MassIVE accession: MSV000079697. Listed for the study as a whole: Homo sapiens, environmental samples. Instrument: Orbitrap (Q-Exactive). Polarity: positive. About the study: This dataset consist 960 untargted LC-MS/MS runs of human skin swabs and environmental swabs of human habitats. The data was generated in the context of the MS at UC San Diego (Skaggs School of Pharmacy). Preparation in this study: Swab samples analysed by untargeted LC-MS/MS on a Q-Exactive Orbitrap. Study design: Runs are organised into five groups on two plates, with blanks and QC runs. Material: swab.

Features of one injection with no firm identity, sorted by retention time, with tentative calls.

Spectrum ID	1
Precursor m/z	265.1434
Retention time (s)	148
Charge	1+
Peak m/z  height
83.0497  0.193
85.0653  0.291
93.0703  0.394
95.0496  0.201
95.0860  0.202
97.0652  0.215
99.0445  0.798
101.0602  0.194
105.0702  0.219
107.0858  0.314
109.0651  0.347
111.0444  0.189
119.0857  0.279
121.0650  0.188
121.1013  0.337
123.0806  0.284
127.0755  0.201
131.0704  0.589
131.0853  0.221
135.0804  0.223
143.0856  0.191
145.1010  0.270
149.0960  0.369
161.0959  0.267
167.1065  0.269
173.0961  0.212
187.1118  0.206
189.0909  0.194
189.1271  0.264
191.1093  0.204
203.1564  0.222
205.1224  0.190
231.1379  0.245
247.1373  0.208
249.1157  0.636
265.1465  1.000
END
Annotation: Losses from the precursor: C2H4O2 to 205.1224, C6H10O4 to 119.0857. Small ions: 145.1010 C11H13+, 143.0856 C11H11+, 131.0853 C10H11+, 131.0704 C6H11O3+, 127.0755 C7H11O2+, 123.0806 C8H11O+, 121.1013 C9H13+, 121.0650 C8H9O+, 119.0857 C9H11+, 111.0444 C6H7O2+, 109.0651 C7H9O+, 107.0858 C8H11+, 105.0702 C8H9+, 101.0602 C5H9O2+, 99.0445 C5H7O2+, 97.0652 C6H9O+, 95.0860 C7H11+, 95.0496 C6H7O+, 93.0703 C7H9+, 85.0653 C5H9O+, 83.0497 C5H7O+.

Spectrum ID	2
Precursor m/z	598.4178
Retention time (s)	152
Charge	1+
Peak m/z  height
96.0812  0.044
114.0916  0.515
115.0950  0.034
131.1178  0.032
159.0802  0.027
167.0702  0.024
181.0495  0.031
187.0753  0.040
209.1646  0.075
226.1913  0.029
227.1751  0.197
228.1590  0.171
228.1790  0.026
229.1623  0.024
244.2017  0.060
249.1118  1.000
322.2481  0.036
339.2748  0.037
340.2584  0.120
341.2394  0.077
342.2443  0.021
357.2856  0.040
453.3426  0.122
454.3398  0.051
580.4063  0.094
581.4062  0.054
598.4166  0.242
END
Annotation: Small ions: 114.0916 C6H12NO+.

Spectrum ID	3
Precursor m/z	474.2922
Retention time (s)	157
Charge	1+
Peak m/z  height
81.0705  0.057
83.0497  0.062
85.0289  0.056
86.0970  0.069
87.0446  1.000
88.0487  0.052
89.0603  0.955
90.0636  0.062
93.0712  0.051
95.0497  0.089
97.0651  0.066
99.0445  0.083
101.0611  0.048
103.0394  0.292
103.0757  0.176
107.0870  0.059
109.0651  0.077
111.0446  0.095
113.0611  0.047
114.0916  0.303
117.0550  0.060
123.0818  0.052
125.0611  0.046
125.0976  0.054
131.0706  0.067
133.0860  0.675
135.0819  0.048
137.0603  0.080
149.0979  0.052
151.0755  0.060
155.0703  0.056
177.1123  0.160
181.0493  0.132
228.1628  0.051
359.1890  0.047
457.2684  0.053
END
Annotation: Best ion formula, uncertain: C20H44NO11+. A better scan would help confirm this.
Peaks:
  181.0493 C9H9O4+
  177.1123 C8H17O4+
  155.0703 C8H11O3+
  151.0755 C9H11O2+
  137.0603 C8H9O2+
  131.0706 C6H11O3+
  117.0550 C5H9O3+
  111.0446 C6H7O2+
  109.0651 C7H9O+
  103.0757 C5H11O2+
  103.0394 C4H7O3+
  99.0445 C5H7O2+
  97.0651 C6H9O+
  95.0497 C6H7O+
  89.0603 C4H9O2+
  87.0446 C4H7O2+
  85.0289 C4H5O2+
  83.0497 C5H7O+
  81.0705 C6H9+

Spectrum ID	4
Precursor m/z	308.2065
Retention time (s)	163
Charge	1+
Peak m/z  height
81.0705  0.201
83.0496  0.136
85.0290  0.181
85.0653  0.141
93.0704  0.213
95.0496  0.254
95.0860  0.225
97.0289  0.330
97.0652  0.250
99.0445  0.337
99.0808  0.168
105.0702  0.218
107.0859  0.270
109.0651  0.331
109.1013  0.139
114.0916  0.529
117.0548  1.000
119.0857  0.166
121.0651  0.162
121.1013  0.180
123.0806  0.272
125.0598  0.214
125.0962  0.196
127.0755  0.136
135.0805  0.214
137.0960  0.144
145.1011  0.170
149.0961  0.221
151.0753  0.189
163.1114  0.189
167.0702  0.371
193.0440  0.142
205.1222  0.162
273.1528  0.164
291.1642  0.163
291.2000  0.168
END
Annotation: Best ion formula, uncertain: C14H30NO6+.
Peaks:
  205.1222 C13H17O2+
  167.0702 C9H11O3+
  163.1114 C11H15O+
  151.0753 C9H11O2+
  149.0961 C10H13O+
  145.1011 C11H13+
  137.0960 C9H13O+
  135.0805 C9H11O+
  127.0755 C7H11O2+
  125.0962 C8H13O+
  125.0598 C7H9O2+
  123.0806 C8H11O+
  121.1013 C9H13+
  121.0651 C8H9O+
  119.0857 C9H11+
  117.0548 C5H9O3+
  114.0916 C6H12NO+
  109.1013 C8H13+
  109.0651 C7H9O+
  107.0859 C8H11+
  105.0702 C8H9+
  99.0808 C6H11O+
  99.0445 C5H7O2+
  97.0652 C6H9O+
  97.0289 C5H5O2+
  95.0860 C7H11+
  95.0496 C6H7O+
  93.0704 C7H9+
  85.0653 C5H9O+
  85.0290 C4H5O2+
  83.0496 C5H7O+
  81.0705 C6H9+

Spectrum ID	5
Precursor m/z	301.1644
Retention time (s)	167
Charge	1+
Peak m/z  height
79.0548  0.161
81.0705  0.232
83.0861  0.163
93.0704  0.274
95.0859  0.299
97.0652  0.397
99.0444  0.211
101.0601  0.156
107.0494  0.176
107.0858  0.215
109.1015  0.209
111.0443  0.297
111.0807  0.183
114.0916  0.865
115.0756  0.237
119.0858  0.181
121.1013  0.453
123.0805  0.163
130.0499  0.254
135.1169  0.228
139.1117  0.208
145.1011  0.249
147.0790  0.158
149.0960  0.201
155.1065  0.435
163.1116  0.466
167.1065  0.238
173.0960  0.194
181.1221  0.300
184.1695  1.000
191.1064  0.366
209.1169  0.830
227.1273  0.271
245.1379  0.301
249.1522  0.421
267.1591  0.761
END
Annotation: Best ion formula, uncertain: C15H25O6+. Another ion of the same compound would help confirm this.
Peaks:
  245.1379 C12H21O5+ loss of C3H4O
  227.1273 C12H19O4+ loss of C3H6O2
  209.1169 C12H17O3+ loss of C3H8O3
  191.1064 C12H15O2+
  181.1221 C11H17O2+
  173.0960 C12H13O+
  167.1065 C10H15O2+
  163.1116 C11H15O+
  155.1065 C9H15O2+
  149.0960 C10H13O+
  145.1011 C11H13+
  139.1117 C9H15O+
  135.1169 C10H15+
  123.0805 C8H11O+
  121.1013 C9H13+
  119.0858 C9H11+
  115.0756 C6H11O2+
  111.0807 C7H11O+
  111.0443 C6H7O2+
  109.1015 C8H13+
  107.0858 C8H11+
  107.0494 C7H7O+
  101.0601 C5H9O2+
  99.0444 C5H7O2+
  97.0652 C6H9O+
  95.0859 C7H11+
  93.0704 C7H9+
  83.0861 C6H11+
  81.0705 C6H9+
  79.0548 C6H7+

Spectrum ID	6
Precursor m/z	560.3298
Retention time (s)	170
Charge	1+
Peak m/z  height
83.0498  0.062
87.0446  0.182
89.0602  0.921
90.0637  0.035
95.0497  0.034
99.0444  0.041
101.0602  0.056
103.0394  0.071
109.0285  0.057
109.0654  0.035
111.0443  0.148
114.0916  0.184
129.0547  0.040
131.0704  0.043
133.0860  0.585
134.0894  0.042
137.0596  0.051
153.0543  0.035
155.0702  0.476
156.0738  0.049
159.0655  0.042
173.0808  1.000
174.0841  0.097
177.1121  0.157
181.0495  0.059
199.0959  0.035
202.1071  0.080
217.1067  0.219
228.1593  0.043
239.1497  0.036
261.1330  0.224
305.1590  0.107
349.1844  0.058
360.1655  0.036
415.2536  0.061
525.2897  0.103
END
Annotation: [M+NH4]+ of C24H46O13; a weak lead is O=C(O)CCCCC(=O)OCCOCCOCCOCCOCCOCCOCCOCCOCCO or something close to it.
Peaks:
  525.2897 C24H45O12+ loss of H2O + NH3
  415.2536 C18H39O10+
  305.1590 C14H25O7+
  261.1330 C12H21O6+
  228.1593 C12H22NO3+
  217.1067 C10H17O5+
  202.1071 C9H16NO4+
  181.0495 C9H9O4+
  177.1121 C8H17O4+
  173.0808 C8H13O4+
  159.0655 C7H11O4+
  155.0702 C8H11O3+
  137.0596 C8H9O2+
  131.0704 C6H11O3+
  129.0547 C6H9O3+
  111.0443 C6H7O2+
  109.0285 C6H5O2+
  103.0394 C4H7O3+
  101.0602 C5H9O2+
  99.0444 C5H7O2+
  89.0602 C4H9O2+
  87.0446 C4H7O2+
  83.0498 C5H7O+
Candidates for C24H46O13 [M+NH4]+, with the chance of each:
  O=C(O)CCCCC(=O)OCCOCCOCCOCCOCCOCCOCCOCCOCCO (41%)
  other (59%)

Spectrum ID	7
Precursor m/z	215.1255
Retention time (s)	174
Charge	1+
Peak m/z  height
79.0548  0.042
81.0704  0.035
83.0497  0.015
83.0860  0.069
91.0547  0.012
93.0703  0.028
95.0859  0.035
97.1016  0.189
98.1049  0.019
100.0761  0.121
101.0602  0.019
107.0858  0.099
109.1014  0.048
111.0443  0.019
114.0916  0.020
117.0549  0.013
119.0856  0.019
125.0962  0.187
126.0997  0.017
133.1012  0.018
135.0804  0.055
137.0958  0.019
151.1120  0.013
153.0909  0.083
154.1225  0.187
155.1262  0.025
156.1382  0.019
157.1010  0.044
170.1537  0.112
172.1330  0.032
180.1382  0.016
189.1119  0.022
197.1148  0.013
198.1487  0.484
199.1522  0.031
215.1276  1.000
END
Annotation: No confident match or formula.

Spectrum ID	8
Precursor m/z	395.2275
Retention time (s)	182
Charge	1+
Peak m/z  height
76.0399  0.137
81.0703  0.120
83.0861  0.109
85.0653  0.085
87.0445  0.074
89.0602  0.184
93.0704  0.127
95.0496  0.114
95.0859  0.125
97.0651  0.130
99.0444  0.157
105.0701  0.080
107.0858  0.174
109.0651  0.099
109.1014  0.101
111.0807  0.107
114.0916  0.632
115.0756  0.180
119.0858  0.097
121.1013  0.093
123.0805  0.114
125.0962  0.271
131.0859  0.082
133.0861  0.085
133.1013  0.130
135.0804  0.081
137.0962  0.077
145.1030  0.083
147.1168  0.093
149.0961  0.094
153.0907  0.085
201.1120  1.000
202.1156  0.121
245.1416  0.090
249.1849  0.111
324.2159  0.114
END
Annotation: Ranked ion formulas (unconfirmed): C19H31N4O5+ (score 0.50, explains 96%). Top candidate: [M+H]+ of C19H30N4O5. If C19H31N4O5+: fragment formulas: 249.1849 C16H25O2+, 201.1120 C10H17O4+, 153.0907 C9H13O2+, 149.0961 C10H13O+, 147.1168 C11H15+, 137.0962 C9H13O+, 135.0804 C9H11O+, 131.0859 C10H11+, 125.0962 C8H13O+, 123.0805 C8H11O+, 121.1013 C9H13+, 119.0858 C9H11+, 115.0756 C6H11O2+, 114.0916 C6H12NO+, 111.0807 C7H11O+, 109.1014 C8H13+, 109.0651 C7H9O+, 107.0858 C8H11+, 105.0701 C8H9+, 99.0444 C5H7O2+, 97.0651 C6H9O+, 95.0859 C7H11+, 95.0496 C6H7O+, 93.0704 C7H9+, 87.0445 C4H7O2+, 85.0653 C5H9O+, 83.0861 C6H11+, 81.0703 C6H9+, 76.0399 C2H6NO2+.

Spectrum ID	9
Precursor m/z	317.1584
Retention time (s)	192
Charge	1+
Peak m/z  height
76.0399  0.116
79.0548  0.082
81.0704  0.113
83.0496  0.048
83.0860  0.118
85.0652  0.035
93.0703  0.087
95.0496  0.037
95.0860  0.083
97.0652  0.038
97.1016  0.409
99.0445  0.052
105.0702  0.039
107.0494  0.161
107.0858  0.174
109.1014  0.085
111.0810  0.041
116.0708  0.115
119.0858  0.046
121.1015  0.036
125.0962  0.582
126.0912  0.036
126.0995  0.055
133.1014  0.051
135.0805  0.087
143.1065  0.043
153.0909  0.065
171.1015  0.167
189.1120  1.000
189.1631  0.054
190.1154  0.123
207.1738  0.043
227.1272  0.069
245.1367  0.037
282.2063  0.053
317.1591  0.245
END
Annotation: Likely formula C15H24O7 ([M+H]+, ion C15H25O7+).
Peaks:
  317.1591 precursor
  227.1272 C12H19O4+ loss of C3H6O3
  189.1120 C9H17O4+
  171.1015 C9H15O3+
  153.0909 C9H13O2+
  143.1065 C8H15O2+
  135.0805 C9H11O+
  125.0962 C8H13O+
  119.0858 C9H11+
  111.0810 C7H11O+
  109.1014 C8H13+
  107.0858 C8H11+
  107.0494 C7H7O+
  99.0445 C5H7O2+
  97.1016 C7H13+
  95.0860 C7H11+
  93.0703 C7H9+
  83.0860 C6H11+
  83.0496 C5H7O+
  81.0704 C6H9+
  79.0548 C6H7+

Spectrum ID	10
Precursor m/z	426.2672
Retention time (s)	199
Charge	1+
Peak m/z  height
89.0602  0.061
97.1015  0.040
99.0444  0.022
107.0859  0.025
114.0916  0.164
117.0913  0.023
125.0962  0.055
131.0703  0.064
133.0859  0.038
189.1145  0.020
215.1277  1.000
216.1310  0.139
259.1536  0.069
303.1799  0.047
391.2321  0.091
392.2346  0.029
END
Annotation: Likely formula C19H36O9 ([M+NH4]+, ion C19H40NO9+).
Peaks:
  391.2321 C19H35O8+ loss of H2O + NH3
  215.1277 C11H19O4+
  131.0703 C6H11O3+
  125.0962 C8H13O+
  97.1015 C7H13+
  89.0602 C4H9O2+
Candidates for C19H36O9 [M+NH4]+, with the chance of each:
  O=C(O)CCCCCCCC(=O)OCCOCCOCCOCCOCCO (in silico) (16%)
  other (84%)

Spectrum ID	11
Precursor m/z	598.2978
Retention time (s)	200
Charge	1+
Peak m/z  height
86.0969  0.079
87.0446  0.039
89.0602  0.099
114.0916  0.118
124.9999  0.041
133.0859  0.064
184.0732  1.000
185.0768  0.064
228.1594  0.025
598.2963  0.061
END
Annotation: Small ions: 114.0916 C6H12NO+, 89.0602 C4H9O2+, 86.0969 C5H12N+.

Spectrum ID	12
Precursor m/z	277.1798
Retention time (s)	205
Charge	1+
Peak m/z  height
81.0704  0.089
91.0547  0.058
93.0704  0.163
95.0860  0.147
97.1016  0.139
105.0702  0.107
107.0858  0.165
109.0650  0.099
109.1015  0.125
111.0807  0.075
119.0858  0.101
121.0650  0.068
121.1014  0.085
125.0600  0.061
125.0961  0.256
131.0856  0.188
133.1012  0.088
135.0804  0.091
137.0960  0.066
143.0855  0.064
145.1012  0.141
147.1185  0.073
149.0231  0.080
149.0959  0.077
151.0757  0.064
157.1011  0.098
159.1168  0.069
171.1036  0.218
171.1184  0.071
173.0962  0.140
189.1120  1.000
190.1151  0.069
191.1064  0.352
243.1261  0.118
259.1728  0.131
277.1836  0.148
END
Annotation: Ion formula C17H25O3+; adduct and structure open.
Peaks:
  277.1836 precursor
  191.1064 C12H15O2+ loss of C5H10O
  173.0962 C12H13O+
  159.1168 C12H15+
  157.1011 C12H13+
  151.0757 C9H11O2+
  149.0959 C10H13O+
  149.0231 C8H5O3+
  145.1012 C11H13+
  143.0855 C11H11+
  137.0960 C9H13O+
  135.0804 C9H11O+
  131.0856 C10H11+
  125.0961 C8H13O+
  125.0600 C7H9O2+
  121.1014 C9H13+
  121.0650 C8H9O+
  119.0858 C9H11+
  111.0807 C7H11O+
  109.1015 C8H13+
  109.0650 C7H9O+
  107.0858 C8H11+
  105.0702 C8H9+
  97.1016 C7H13+
  95.0860 C7H11+
  93.0704 C7H9+
  91.0547 C7H7+
  81.0704 C6H9+

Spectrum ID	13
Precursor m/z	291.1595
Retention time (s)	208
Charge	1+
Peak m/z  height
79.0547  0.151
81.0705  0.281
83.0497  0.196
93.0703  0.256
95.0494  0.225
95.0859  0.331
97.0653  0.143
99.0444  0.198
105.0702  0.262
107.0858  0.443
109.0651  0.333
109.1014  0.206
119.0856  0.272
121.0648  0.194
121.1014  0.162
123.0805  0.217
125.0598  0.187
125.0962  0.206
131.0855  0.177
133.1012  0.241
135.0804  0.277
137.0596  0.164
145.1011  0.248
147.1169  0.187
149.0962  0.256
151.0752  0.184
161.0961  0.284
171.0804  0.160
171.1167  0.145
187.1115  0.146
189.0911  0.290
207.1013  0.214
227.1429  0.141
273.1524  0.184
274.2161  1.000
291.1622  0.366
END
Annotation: Ion formula C17H23O4+; adduct and structure open.
Peaks:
  291.1622 precursor
  227.1429 C16H19O+ loss of CH2O2 + H2O
  207.1013 C12H15O3+ loss of C5H8O
  189.0911 C12H13O2+
  187.1115 C13H15O+
  171.1167 C13H15+
  171.0804 C12H11O+
  161.0961 C11H13O+
  151.0752 C9H11O2+
  149.0962 C10H13O+
  147.1169 C11H15+
  145.1011 C11H13+
  137.0596 C8H9O2+
  135.0804 C9H11O+
  131.0855 C10H11+
  125.0962 C8H13O+
  125.0598 C7H9O2+
  123.0805 C8H11O+
  121.1014 C9H13+
  121.0648 C8H9O+
  119.0856 C9H11+
  109.1014 C8H13+
  109.0651 C7H9O+
  107.0858 C8H11+
  105.0702 C8H9+
  99.0444 C5H7O2+
  97.0653 C6H9O+
  95.0859 C7H11+
  95.0494 C6H7O+
  93.0703 C7H9+
  83.0497 C5H7O+
  81.0705 C6H9+
  79.0547 C6H7+

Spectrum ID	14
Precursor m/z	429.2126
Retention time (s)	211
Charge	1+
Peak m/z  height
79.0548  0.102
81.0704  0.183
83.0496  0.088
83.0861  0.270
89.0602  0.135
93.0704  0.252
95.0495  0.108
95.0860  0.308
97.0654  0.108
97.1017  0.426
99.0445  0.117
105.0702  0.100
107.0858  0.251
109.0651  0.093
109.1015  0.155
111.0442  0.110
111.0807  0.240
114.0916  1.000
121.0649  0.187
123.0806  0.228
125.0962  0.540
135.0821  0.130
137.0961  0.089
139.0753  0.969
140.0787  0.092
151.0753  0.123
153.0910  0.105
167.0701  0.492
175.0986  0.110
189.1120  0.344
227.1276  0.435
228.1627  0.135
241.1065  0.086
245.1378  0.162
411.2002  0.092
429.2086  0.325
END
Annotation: Best ion formula, uncertain: C21H33O9+. A better scan would help confirm this.
Peaks:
  429.2086 precursor
  411.2002 C21H31O8+ loss of H2O
  245.1378 C12H21O5+
  241.1065 C12H17O5+
  227.1276 C12H19O4+
  189.1120 C9H17O4+
  167.0701 C9H11O3+
  153.0910 C9H13O2+
  151.0753 C9H11O2+
  139.0753 C8H11O2+
  137.0961 C9H13O+
  125.0962 C8H13O+
  123.0806 C8H11O+
  121.0649 C8H9O+
  111.0807 C7H11O+
  111.0442 C6H7O2+
  109.1015 C8H13+
  109.0651 C7H9O+
  107.0858 C8H11+
  105.0702 C8H9+
  99.0445 C5H7O2+
  97.1017 C7H13+
  97.0654 C6H9O+
  95.0860 C7H11+
  95.0495 C6H7O+
  93.0704 C7H9+
  89.0602 C4H9O2+
  83.0861 C6H11+
  83.0496 C5H7O+
  81.0704 C6H9+
  79.0548 C6H7+

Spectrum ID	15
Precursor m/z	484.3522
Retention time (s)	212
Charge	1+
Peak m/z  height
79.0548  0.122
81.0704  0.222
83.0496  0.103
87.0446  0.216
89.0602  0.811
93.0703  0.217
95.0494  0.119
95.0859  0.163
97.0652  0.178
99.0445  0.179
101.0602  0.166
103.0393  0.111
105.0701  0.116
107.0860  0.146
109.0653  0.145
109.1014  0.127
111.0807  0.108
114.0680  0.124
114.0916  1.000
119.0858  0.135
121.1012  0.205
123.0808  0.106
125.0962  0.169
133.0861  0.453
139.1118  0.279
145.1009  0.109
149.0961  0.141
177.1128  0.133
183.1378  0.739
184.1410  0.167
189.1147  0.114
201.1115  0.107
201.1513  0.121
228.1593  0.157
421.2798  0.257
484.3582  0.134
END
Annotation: Small ions: 149.0961 C10H13O+, 145.1009 C11H13+, 139.1118 C9H15O+, 125.0962 C8H13O+, 123.0808 C8H11O+, 121.1012 C9H13+, 119.0858 C9H11+, 114.0916 C6H12NO+, 111.0807 C7H11O+, 109.1014 C8H13+, 109.0653 C7H9O+, 107.0860 C8H11+, 105.0701 C8H9+, 103.0393 C4H7O3+, 101.0602 C5H9O2+, 99.0445 C5H7O2+, 97.0652 C6H9O+, 95.0859 C7H11+, 95.0494 C6H7O+, 93.0703 C7H9+, 89.0602 C4H9O2+, 87.0446 C4H7O2+, 83.0496 C5H7O+, 81.0704 C6H9+, 79.0548 C6H7+. Often a marker: 89.0602 (polyethylene glycol unit); isomers are possible.

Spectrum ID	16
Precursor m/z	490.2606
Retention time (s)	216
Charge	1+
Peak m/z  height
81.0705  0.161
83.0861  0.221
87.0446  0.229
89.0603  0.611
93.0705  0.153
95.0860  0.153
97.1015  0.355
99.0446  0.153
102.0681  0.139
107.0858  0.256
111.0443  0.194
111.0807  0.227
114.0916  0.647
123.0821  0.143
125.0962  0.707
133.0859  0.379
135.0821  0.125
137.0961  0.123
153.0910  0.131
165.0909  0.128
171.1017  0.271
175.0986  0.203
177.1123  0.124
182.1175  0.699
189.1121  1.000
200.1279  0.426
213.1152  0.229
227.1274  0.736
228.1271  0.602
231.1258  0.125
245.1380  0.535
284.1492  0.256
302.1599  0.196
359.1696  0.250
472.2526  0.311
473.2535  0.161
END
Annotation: Losses from the precursor: H2O to 472.2526. Small ions: 171.1017 C9H15O3+, 137.0961 C9H13O+, 125.0962 C8H13O+, 114.0916 C6H12NO+, 111.0807 C7H11O+, 111.0443 C6H7O2+, 107.0858 C8H11+, 99.0446 C5H7O2+, 97.1015 C7H13+, 95.0860 C7H11+, 93.0705 C7H9+, 89.0603 C4H9O2+, 87.0446 C4H7O2+, 83.0861 C6H11+, 81.0705 C6H9+. Often a marker: 89.0603 (polyethylene glycol unit); isomers are possible.
